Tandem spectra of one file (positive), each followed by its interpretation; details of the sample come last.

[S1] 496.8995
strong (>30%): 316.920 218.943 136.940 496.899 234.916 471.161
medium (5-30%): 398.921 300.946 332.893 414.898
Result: Reads as inorganic or metal-containing ion. RT = 24 s

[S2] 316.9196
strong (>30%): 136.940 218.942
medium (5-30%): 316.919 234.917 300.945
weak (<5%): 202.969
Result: Probably not a sample metabolite as such: salt cluster ion, C4H9O8PNaK2+. RT = 27 s

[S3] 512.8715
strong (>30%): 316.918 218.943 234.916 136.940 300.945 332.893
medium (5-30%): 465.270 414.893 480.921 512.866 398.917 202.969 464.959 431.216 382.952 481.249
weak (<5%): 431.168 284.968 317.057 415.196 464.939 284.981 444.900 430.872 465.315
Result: Reads as inorganic or metal-containing ion. RT = 28 s

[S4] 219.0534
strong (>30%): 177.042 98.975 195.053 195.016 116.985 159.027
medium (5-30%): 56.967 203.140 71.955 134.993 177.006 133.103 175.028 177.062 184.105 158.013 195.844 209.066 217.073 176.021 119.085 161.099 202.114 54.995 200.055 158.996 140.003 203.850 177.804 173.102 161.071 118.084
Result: Not annotated. RT = 10 s

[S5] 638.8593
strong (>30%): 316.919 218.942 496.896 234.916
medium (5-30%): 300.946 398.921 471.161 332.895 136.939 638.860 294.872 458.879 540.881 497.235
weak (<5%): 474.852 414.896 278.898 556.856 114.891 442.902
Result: Reads as inorganic or metal-containing ion. RT = 24 s

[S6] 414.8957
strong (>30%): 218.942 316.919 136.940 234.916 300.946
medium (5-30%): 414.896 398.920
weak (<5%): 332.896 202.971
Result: Reads as inorganic or metal-containing ion. RT = 27 s

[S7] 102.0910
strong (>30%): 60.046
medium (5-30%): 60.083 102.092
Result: Tentative composition C5H12NO+. Some main peaks are unassigned, so the spectrum may be mixed. RT = 6 s

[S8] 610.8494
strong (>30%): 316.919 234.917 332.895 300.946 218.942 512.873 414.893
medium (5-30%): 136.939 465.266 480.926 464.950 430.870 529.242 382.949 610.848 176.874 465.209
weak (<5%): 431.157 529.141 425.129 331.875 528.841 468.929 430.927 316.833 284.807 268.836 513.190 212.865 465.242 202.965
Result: Reads as inorganic or metal-containing ion. RT = 28 s

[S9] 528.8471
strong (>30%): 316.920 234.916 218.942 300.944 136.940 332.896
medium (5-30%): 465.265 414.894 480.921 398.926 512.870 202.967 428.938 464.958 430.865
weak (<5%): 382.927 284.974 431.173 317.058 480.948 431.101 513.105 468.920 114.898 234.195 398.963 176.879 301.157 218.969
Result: Reads as inorganic or metal-containing ion. RT = 28 s

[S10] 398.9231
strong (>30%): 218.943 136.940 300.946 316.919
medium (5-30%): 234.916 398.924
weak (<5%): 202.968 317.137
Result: Reads as inorganic or metal-containing ion. RT = 27 s

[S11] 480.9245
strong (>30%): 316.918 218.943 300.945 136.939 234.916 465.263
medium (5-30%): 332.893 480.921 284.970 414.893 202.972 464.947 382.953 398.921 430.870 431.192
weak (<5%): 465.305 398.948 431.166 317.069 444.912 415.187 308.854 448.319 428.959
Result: Reads as inorganic or metal-containing ion. RT = 28 s

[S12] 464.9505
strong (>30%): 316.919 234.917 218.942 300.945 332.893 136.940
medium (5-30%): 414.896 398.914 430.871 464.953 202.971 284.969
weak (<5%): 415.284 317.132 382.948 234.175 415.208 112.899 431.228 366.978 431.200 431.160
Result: Reads as inorganic or metal-containing ion. RT = 27 s

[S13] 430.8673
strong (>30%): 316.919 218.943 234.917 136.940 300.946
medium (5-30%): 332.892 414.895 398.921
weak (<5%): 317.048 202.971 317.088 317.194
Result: Reads as inorganic or metal-containing ion. RT = 27 s

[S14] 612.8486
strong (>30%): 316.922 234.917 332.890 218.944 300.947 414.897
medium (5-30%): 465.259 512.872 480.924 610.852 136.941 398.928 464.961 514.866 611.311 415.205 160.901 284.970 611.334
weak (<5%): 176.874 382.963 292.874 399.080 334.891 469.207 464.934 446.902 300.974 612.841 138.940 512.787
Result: Reads as inorganic or metal-containing ion. RT = 28 s

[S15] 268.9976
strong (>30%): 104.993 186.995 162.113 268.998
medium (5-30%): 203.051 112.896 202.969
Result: Probably not a sample metabolite as such: salt cluster ion, C6H9O6Na4+. RT = 22 s

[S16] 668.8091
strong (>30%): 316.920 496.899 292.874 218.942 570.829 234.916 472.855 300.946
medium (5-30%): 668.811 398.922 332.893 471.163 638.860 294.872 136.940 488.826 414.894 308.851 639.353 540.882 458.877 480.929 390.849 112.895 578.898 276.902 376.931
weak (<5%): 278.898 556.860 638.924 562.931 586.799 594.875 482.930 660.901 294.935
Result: Reads as inorganic or metal-containing ion. RT = 24 s

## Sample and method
Organism or sample type: Homo sapiens
Material: plasma
Data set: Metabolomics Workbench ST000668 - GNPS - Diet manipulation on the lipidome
